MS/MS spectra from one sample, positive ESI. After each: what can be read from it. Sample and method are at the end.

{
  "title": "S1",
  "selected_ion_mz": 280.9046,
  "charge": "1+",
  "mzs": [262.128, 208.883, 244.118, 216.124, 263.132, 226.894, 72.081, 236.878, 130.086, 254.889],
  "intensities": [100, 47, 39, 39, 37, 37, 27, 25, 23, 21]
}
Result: Reads as inorganic or metal-containing ion. A better scan would help confirm this. Estimated probability 0.78. The spectrum may be mixed. tR 2.1 min. CE 40.

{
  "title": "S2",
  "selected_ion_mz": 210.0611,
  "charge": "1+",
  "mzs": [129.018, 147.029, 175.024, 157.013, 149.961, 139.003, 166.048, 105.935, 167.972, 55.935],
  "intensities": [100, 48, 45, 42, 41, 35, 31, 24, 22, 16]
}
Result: [M+NH4]+ of C6H8O7; a weak lead is Citric acid, O=C(O)CC(O)(CC(=O)O)C(=O)O or something close to it. Estimated probability 0.60. The spectrum may be mixed. tR 2.1 min. CE 40.
Annotated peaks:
  m/z 129.018 C5H5O4+ (CH7NO3 lost)
  m/z 147.029 C5H7O5+ (CH5NO2 lost)
  m/z 157.013 C6H5O5+ (2 H2O + NH3 lost)
  m/z 175.024 C6H7O6+ (H2O + NH3 lost)
Structure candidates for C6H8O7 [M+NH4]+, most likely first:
  0.26 Citric acid, O=C(O)CC(O)(CC(=O)O)C(=O)O
  0.74 something else

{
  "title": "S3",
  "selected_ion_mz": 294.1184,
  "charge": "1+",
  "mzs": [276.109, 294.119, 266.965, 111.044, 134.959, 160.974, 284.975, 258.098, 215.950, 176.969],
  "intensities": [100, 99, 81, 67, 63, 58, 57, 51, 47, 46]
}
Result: Likely formula C11H19NO8 ([M+H]+, ion C11H20NO8+). Much of the strong signal is not assigned to this ion. tR 2.1 min. CE 40.

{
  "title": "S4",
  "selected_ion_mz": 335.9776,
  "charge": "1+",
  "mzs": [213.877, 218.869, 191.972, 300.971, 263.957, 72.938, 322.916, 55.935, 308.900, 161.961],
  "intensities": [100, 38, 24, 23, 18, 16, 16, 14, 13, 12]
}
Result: Reads as inorganic or metal-containing ion. Estimated probability 0.65. tR 2.1 min. CE 40.

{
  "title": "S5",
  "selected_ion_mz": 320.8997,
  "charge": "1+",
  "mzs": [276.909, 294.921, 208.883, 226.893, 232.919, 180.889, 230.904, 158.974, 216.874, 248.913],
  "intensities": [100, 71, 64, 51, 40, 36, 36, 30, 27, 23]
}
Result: Reads as inorganic or metal-containing ion. Estimated probability 0.80. tR 2.1 min. CE 40.

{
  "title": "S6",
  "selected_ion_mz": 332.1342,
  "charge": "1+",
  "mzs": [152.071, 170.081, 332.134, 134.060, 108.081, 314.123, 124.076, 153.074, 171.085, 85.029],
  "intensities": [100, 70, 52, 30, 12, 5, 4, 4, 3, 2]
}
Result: Tentative composition C14H22NO8+. Estimated probability 0.61. tR 2.1 min. CE 40.
Annotated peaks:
  m/z 108.081 C7H10N+
  m/z 124.076 C7H10NO+
  m/z 134.060 C8H8NO+
  m/z 152.071 C8H10NO2+
  m/z 170.081 C8H12NO3+
  m/z 314.123 C14H20NO7+ (H2O lost)
  m/z 332.134 C14H22NO8+ (precursor)

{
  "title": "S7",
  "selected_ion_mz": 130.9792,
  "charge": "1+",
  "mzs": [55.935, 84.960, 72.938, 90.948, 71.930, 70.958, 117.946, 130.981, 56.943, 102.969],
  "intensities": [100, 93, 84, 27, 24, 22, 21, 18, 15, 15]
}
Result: Reads as inorganic or metal-containing ion. Estimated probability 0.80. The spectrum may be mixed. tR 2.1 min. CE 40.

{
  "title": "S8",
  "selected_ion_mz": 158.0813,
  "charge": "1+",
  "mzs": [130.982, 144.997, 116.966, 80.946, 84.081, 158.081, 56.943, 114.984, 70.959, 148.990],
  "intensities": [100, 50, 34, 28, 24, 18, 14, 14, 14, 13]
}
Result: Likely formula C7H11NO3 ([M+H]+, ion C7H12NO3+). Much of the strong signal is not assigned to this ion. The spectrum may be mixed. tR 2.1 min. CE 40.

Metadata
Sample origin: Triticum aestivum
Instrument: Thermo Q Exactive HF-X Orbitrap
Run details: extract: 80% methanol; method: positive polarity, C18; strain: Zhoumai 22; material: grain; cultivar: ZM22; sample source: wheat grains
Project: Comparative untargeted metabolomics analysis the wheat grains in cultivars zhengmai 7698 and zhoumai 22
